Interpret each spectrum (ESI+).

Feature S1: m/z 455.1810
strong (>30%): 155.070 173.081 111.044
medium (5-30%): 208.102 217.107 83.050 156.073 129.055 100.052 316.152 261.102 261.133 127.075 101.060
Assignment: Tentative formulas, best first: C24H27N2O7+ 0.19. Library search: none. RT 332 s.

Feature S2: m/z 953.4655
strong (>30%): 155.070
medium (5-30%): 217.107 [C10H17O5+] 173.081 [C8H13O4+] 87.092 111.044 [C6H7O2+] 887.388 [C42H63O20+ loss of C2H10O2] 89.071 156.074 865.404 [C40H65O20+ loss of C4H8O2] 89.108 433.206 866.410 389.181 [C18H29O9+] 83.050 [C5H7O+]
Assignment: Tentative composition C44H73O22+. This ion alone may not settle the call. Confidence 0.64. RT 332 s.

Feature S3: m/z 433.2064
strong (>30%): 155.070 433.207 [C20H33O10+ (precursor)]
medium (5-30%): 173.081 [C8H13O4+] 111.044 [C6H7O2+] 217.107 [C10H17O5+] 156.074 389.180 [C18H29O9+ loss of C2H4O] 83.050 [C5H7O+]
weak (<5%): 208.102 127.075 [C7H11O2+] 261.133 129.055 174.084 316.151
Assignment: [M+H]+ of C20H32O10; best candidate, uncertain: 1,4,7,14,17,20-hexaoxacyclohexacosane-8,13,21,26-tetrone, O=C1CCCCC(=O)OCCOCCOC(=O)CCCCC(=O)OCCOCCO1. Likely class: Carboxylic acids and derivatives. Confidence 0.67. RT 333 s.
Candidates for C20H32O10 [M+H]+, with the chance of each: 1,4,7,14,17,20-hexaoxacyclohexacosane-8,13,21,26-tetrone, O=C1CCCCC(=O)OCCOCCOC(=O)CCCCC(=O)OCCOCCO1 0.67; none of these 0.33

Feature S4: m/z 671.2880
strong (>30%): 671.288 [C30H48NaO15+ (precursor)]
medium (5-30%): 155.070
weak (<5%): 173.081 217.107 111.046 [C6H7O2+] 208.102 83.050 [C5H7O+] 156.073 261.133 433.207 129.091 [C7H13O2+] 89.060 [C4H9O2+] 129.055 [C6H9O3+] 127.077 [C7H11O2+]
Assignment: Likely formula C30H48O15 ([M+Na]+, ion C30H48NaO15+). Likely class: Carboxylic acids and derivatives. This ion alone may not settle the call. Confidence 0.88. RT 333 s.

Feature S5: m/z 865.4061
strong (>30%): 155.070
medium (5-30%): 217.107 [C10H17O5+] 173.081 [C8H13O4+] 111.044 [C6H7O2+] 865.405 [C40H65O20+ (precursor)] 156.074 433.207 389.180 [C18H29O9+] 83.050 [C5H7O+]
weak (<5%): 127.076 199.097 218.111 821.378 129.055
Assignment: Tentative composition C40H65O20+. Confidence 0.81. RT 333 s.

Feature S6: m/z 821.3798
strong (>30%): 155.070 173.081 [C8H13O4+]
medium (5-30%): 217.107 [C10H17O5+] 111.044 [C6H7O2+] 821.379 [C38H61O19+ (precursor)] 389.180 433.207 156.074 83.050 [C5H7O+]
weak (<5%): 127.075 [C7H11O2+] 218.110 129.055 199.096 345.154
Assignment: Tentative composition C38H61O19+. Confidence 0.58. RT 334 s.
Candidates for C38H60O19 [M+H]+, with the chance of each: O=C1CCCCC(=O)OCCOCCOC(=O)CCCCC(=O)OCCOC(=O)CCCCC(=O)OCCOCCOC(=O)CCCCC(=O)OCCOCCO1 (in silico) 0.18; none of these 0.82

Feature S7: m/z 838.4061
strong (>30%): 155.070 173.081 [C8H13O4+] 217.107 [C10H17O5+]
medium (5-30%): 821.380 [C38H61O19+ loss of NH3] 111.044 [C6H7O2+] 822.382 433.207 389.180 [C18H29O9+] 156.074 83.050 [C5H7O+]
weak (<5%): 199.096 127.075 129.055 218.110
Assignment: Likely formula C38H60O19 ([M+NH4]+, ion C38H64NO19+). Confidence 0.89. RT 334 s.

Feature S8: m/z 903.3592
strong (>30%): 903.361 [C40H64KO20+ (precursor)]
medium (5-30%): 155.070 217.107 [C10H17O5+] 173.081 [C8H13O4+]
weak (<5%): 123.082 [C8H11O+] 273.069 251.085 111.046 [C6H7O2+] 219.079 149.072 [C8H14K+] 103.077 [C5H11O2+] 101.061 [C5H9O2+] 361.121 271.147
Assignment: Likely formula C40H64O20 ([M+K]+, ion C40H64KO20+). This ion alone may not settle the call. Confidence 0.82. RT 334 s.

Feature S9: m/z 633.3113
strong (>30%): 155.070 173.081 [C8H13O4+] 217.107 [C10H17O5+] 111.044 [C6H7O2+]
medium (5-30%): 129.055 [C6H9O3+] 633.312 [C30H49O14+ (precursor)] 156.076 83.050 [C5H7O+] 389.180 [C18H29O9+] 101.060 [C5H9O2+] 433.206 [C20H33O10+] 83.086 [C6H11+] 103.076 [C5H11O2+] 89.060 [C4H9O2+]
Assignment: Tentative composition C30H49O14+. Confidence 0.69. RT 335 s.

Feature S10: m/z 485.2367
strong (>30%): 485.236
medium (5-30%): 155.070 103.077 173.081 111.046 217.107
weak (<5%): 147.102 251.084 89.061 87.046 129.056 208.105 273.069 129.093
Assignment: By mass alone: 129.093 C7H13O2+, 111.046 C6H7O2+, 89.061 C4H9O2+, 87.046 C4H7O2+. Often a marker: 89.061 (polyethylene glycol unit); isomers are possible. No confident formula. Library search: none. RT 336 s.

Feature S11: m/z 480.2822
strong (>30%): 155.070 129.091 [C7H13O2+] 101.060 [C5H9O2+] 217.107 [C10H17O5+]
medium (5-30%): 173.083 433.206 111.046 [C6H7O2+] 317.160 [C15H25O7+ loss of C7H17NO3] 89.061 [C4H9O2+] 345.196 103.077 [C5H11O2+] 434.218 156.076 129.056 [C6H9O3+]
Assignment: Tentative composition C22H42NO10+. This spectrum alone may not be enough to confirm it. Confidence 0.55. RT 337 s.

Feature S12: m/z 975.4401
strong (>30%): 975.440 [C44H72NaO22+ (precursor)]
medium (5-30%): 155.070
weak (<5%): 173.083 217.107 111.046 [C6H7O2+] 649.320 759.349 156.075 123.082 [C8H11O+] 671.296 219.079 473.207 112.088 543.248
Assignment: Tentative composition C44H72NaO22+. This ion alone may not settle the call. Confidence 0.67. RT 337 s.

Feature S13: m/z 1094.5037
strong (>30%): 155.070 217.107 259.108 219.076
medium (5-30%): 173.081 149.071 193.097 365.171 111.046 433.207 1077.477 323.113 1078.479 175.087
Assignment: Losses from the precursor: NH3 to 1077.477. By mass alone: 111.046 C6H7O2+. No confident formula. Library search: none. RT 339 s.

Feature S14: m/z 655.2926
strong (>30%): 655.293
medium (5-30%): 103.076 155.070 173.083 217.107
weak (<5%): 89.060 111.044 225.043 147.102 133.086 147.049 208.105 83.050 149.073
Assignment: By mass alone: 89.060 C4H9O2+. Often a marker: 89.060 (polyethylene glycol unit); isomers are possible. No confident formula. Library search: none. RT 341 s.

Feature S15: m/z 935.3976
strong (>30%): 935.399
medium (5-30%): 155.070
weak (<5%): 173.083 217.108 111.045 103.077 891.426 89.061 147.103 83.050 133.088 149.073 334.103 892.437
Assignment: By mass alone: 103.077 C5H11O2+, 89.061 C4H9O2+. No confident formula. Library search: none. RT 343 s.

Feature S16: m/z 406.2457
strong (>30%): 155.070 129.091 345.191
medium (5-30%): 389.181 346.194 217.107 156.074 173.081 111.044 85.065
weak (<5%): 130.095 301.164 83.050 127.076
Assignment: Tentative formulas, best first: C19H36NO8+ 0.23. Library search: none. RT 344 s.

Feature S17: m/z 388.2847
strong (>30%): 155.070 187.112 [C13H15O+] 332.222 [C20H30NO3+ loss of C4H8] 100.112 [C6H14N+] 388.284 [C24H38NO3+ (precursor)] 173.081
medium (5-30%): 333.225 121.065 [C8H9O+] 217.107 215.107 [C14H15O2+ loss of C10H23NO] 233.117 [C14H17O3+ loss of C10H21N] 111.044 [C6H7O2+] 188.115 156.074
Assignment: Likely formula C24H37NO3 ([M+H]+, ion C24H38NO3+). Confidence 0.85. RT 348 s.

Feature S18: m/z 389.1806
strong (>30%): 155.070 389.180 [C18H29O9+ (precursor)] 173.081 [C8H13O4+]
medium (5-30%): 217.107 [C10H17O5+ loss of C8H12O4] 111.044 [C6H7O2+] 149.023 [C8H5O3+] 156.074 83.050 [C5H7O+] 129.055 [C6H9O3+] 345.154 [C16H25O8+ loss of C2H4O] 127.075 [C7H11O2+]
weak (<5%): 261.133 174.084 101.060
Assignment: [M+H]+ of C18H28O9; best candidate, uncertain: 1,4,7,14,17-pentaoxacyclotricosane-8,13,18,23-tetrone, O=C1CCCCC(=O)OCCOC(=O)CCCCC(=O)OCCOCCO1. Confidence 0.65. RT 353 s.
Candidates for C18H28O9 [M+H]+, with the chance of each: 1,4,7,14,17-pentaoxacyclotricosane-8,13,18,23-tetrone, O=C1CCCCC(=O)OCCOC(=O)CCCCC(=O)OCCOCCO1 0.65; none of these 0.35

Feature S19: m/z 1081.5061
strong (>30%): 155.070
medium (5-30%): 217.107 [C10H17O5+] 173.081 [C8H13O4+] 111.044 [C6H7O2+] 156.073 433.206 83.050 [C5H7O+]
weak (<5%): 389.180 127.075 [C7H11O2+] 1081.505 [C50H81O25+ (precursor)] 199.096 129.055 218.110 649.306
Assignment: Tentative composition C50H81O25+. Confidence 0.56. RT 353 s.

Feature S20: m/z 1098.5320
strong (>30%): 155.070
medium (5-30%): 217.107 [C10H17O5+] 173.081 [C8H13O4+] 111.044 [C6H7O2+] 156.073 1081.505 [C50H81O25+ loss of NH3] 83.050 [C5H7O+] 433.206
weak (<5%): 389.180 1082.509 [C49H80NO25+ loss of CH4] 127.075 [C7H11O2+] 199.096 129.055 261.133
Assignment: Likely formula C50H80O25 ([M+NH4]+, ion C50H84NO25+). Confidence 0.75. RT 353 s.

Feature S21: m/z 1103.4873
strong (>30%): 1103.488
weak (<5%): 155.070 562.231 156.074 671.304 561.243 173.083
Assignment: Tentative composition C52H79O25+. A better scan would help confirm this. Confidence 0.74. RT 354 s.
Candidates for C52H78O25 [M+H]+, with the chance of each: COCC1OC(OC2C(COCc3ccccc3)OC(C)C(OC)C2OC)C(OC)C(OC)C1OC1OC(CO)C(OC2OC(CO)C(OC3OC4COC(c5ccccc5)OC4C(O)C3O)C(O)C2O)C(OC)C1OC 0.11; none of these 0.89

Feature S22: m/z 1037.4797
strong (>30%): 155.070 173.081 [C8H13O4+]
medium (5-30%): 217.107 [C10H17O5+] 111.044 [C6H7O2+] 156.073 389.180 433.206 83.050 [C5H7O+]
weak (<5%): 127.075 [C7H11O2+] 129.055 199.096 1037.479 [C48H77O24+ (precursor)] 218.110 174.084
Assignment: Tentative composition C48H77O24+. Confidence 0.85. RT 354 s.

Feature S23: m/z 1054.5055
strong (>30%): 155.070
medium (5-30%): 173.081 [C8H13O4+] 217.107 [C10H17O5+] 111.044 [C6H7O2+] 156.074 1037.479 [C48H77O24+ loss of NH3] 389.180 83.050 [C5H7O+] 433.207 1038.482 [C47H76NO24+ loss of CH4]
weak (<5%): 127.075 [C7H11O2+] 129.055 199.096 218.110
Assignment: Tentative composition C48H80NO24+. Confidence 0.69. RT 354 s.

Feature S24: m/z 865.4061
strong (>30%): 155.070
medium (5-30%): 217.107 [C10H17O5+] 173.081 [C8H13O4+] 111.044 [C6H7O2+] 865.406 [C40H65O20+ (precursor)] 156.074 433.207 389.181 [C18H29O9+] 83.050 [C5H7O+]
weak (<5%): 129.055 [C6H9O3+] 127.075 101.060 199.096 261.133
Assignment: Tentative composition C40H65O20+. Confidence 0.81. RT 355 s.

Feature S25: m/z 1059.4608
strong (>30%): 1059.461 [C48H76NaO24+ (precursor)]
weak (<5%): 155.070 601.246 627.260 [C28H44NaO14+] 671.287 173.081 [C8H13O4+] 817.351 156.076 111.045 [C6H7O2+] 455.189 697.297 843.378 385.154 481.214
Assignment: Likely formula C48H76O24 ([M+Na]+, ion C48H76NaO24+). This ion alone may not settle the call. Confidence 0.72. RT 355 s.

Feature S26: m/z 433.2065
strong (>30%): 155.070 433.206 [C20H33O10+ (precursor)]
medium (5-30%): 173.081 [C8H13O4+] 111.044 [C6H7O2+] 217.107 [C10H17O5+] 156.073 389.180 [C18H29O9+ loss of C2H4O] 83.050 [C5H7O+] 127.075 [C7H11O2+]
weak (<5%): 129.055 174.084 101.060 218.110 113.060
Assignment: [M+H]+ of C20H32O10; best candidate, uncertain: 1,4,7,14,17,20-hexaoxacyclohexacosane-8,13,21,26-tetrone, O=C1CCCCC(=O)OCCOCCOC(=O)CCCCC(=O)OCCOCCO1. Likely class: Carboxylic acids and derivatives. Confidence 0.67. RT 355 s.
Candidates for C20H32O10 [M+H]+, with the chance of each: 1,4,7,14,17,20-hexaoxacyclohexacosane-8,13,21,26-tetrone, O=C1CCCCC(=O)OCCOCCOC(=O)CCCCC(=O)OCCOCCO1 0.67; none of these 0.33

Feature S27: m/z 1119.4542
strong (>30%): 1119.461 [C50H80KO25+ (precursor)]
medium (5-30%): 155.070 251.084 217.107 [C10H17O5+] 173.083
weak (<5%): 361.123 273.069 389.187 [C24H30KO2+] 111.045 [C6H7O2+] 85.077 433.208 [C20H33O10+] 219.080 163.030 156.075
Assignment: Tentative composition C50H80KO25+. This ion alone may not settle the call. Confidence 0.67. RT 356 s.

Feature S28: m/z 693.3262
strong (>30%): 155.070
medium (5-30%): 173.081 [C8H13O4+] 217.107 [C10H17O5+] 111.044 [C6H7O2+] 103.076 [C5H11O2+] 261.133 [C12H21O6+] 156.074 693.331 [C32H53O16+ (precursor)] 83.050 [C5H7O+] 129.055 [C6H9O3+] 433.206 [C20H33O10+]
weak (<5%): 89.061 [C4H9O2+] 389.180 [C18H29O9+] 127.075 [C7H11O2+]
Assignment: Likely formula C32H52O16 ([M+H]+, ion C32H53O16+). Confidence 0.76. RT 357 s.

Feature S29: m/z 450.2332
strong (>30%): 155.070 433.207 [C20H33O10+ loss of NH3]
medium (5-30%): 434.210 173.081 [C8H13O4+] 217.107 [C10H17O5+] 389.180 [C18H29O9+ loss of C2H7NO] 111.044 [C6H7O2+] 156.074
weak (<5%): 83.050 [C5H7O+] 435.212 127.075 261.133 390.184 129.055
Assignment: [M+NH4]+ of C20H32O10, probably 1,4,7,14,17,20-hexaoxacyclohexacosane-8,13,21,26-tetrone, O=C1CCCCC(=O)OCCOCCOC(=O)CCCCC(=O)OCCOCCO1. Likely class: Carboxylic acids and derivatives. Confidence 0.74. RT 357 s.
Candidates for C20H32O10 [M+NH4]+, with the chance of each: 1,4,7,14,17,20-hexaoxacyclohexacosane-8,13,21,26-tetrone, O=C1CCCCC(=O)OCCOCCOC(=O)CCCCC(=O)OCCOCCO1 0.74; none of these 0.26

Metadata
Sample origin: Homo sapiens
MS platform: Q Exactive
Study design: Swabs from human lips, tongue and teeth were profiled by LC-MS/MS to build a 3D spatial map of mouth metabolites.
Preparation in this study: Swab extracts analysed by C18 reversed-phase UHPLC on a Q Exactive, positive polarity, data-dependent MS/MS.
Material: mouth swab
Method: C18 RP-UHPLC, Q Exactive, positive mode
Project: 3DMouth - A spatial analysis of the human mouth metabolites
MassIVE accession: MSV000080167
